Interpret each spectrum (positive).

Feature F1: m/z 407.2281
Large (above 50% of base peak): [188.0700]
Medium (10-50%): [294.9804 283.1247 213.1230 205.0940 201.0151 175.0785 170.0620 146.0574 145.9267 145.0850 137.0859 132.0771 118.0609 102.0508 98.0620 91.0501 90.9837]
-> Best ion formula, uncertain: C20H31N4O5+. (p = 0.54). Retention time: 2.2 min.
Peaks:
91.0501 C2H7N2O2+
118.0609 C3H8N3O2+
132.0771 C4H10N3O2+
145.0850 C7H13O3+
188.0700 C11H10NO2+
205.0940 C6H13N4O4+
213.1230 C10H17N2O3+

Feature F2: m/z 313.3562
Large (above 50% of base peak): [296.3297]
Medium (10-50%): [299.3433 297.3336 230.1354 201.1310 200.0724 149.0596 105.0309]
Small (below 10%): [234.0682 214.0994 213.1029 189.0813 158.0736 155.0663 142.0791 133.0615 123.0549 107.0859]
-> Best ion formula, uncertain: C20H45N2+. Some main peaks are unassigned, so the spectrum may be mixed. Retention time: 6.0 min.

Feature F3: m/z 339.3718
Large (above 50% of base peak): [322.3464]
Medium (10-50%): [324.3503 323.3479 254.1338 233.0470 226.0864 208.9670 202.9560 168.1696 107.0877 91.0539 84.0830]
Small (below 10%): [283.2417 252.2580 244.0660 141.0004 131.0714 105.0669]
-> Best ion formula, uncertain: C22H47N2+. Retention time: 6.2 min.

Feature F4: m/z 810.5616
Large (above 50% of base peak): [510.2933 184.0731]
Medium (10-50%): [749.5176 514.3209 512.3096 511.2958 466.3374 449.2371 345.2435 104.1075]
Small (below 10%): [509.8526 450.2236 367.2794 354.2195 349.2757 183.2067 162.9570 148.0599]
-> C45H81NO9P+; most likely C45H80NO9P as [M+H]+. No structure assigned. Class: Glycerophospholipids. (p = 0.74). Retention time: 7.6 min.
Peaks:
104.1075 C5H14NO+
148.0599 C5H10NO4+
345.2435 C22H33O3+
450.2236 C20H37NO8P+

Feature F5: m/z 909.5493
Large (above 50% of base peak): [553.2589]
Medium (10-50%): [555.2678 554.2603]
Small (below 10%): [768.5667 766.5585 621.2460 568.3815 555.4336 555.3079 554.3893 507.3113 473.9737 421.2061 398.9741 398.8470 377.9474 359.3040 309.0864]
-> Best ion formula, uncertain: C47H83NaO13P+. A better scan would help confirm this. Retention time: 8.6 min.

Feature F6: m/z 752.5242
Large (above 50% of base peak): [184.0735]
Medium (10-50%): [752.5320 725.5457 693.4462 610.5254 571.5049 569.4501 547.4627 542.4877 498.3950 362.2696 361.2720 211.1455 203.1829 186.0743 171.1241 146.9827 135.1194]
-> Best ion formula, uncertain: C42H75NO8P+. (p = 0.57). Retention time: 9.6 min.
Peaks:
211.1455 C9H24O3P+
361.2720 C23H37O3+
362.2696 C22H36NO3+
571.5049 C38H67O3+
693.4462 C39H66O8P+ (C3H9N lost)

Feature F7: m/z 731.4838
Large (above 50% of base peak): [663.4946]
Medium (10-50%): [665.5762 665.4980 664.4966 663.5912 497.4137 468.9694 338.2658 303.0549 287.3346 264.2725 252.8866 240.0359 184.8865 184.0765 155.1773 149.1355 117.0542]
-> By mass alone: 117.0542 C5H9O3+. No confident formula. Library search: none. Retention time: 12.1 min.

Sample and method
Organism: Homo sapiens
MS platform: maXis
Material: sputum
Method: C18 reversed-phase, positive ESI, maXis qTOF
Title: Cross Sectional CF Sputum Samples
